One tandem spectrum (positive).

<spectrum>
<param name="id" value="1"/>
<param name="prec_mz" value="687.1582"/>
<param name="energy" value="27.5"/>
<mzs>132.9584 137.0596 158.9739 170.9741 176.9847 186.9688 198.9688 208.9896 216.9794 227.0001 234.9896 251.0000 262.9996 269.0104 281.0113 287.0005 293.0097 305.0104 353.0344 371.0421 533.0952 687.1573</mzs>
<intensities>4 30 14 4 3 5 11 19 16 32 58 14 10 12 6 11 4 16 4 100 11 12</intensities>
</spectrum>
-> Tentative formulas, best first: C27H38NaO15P2+ 0.11.

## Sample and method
Species named by the depositors: Taxus wallichiana var. chinensis
Mass spectrometer: Q Exactive
Dataset: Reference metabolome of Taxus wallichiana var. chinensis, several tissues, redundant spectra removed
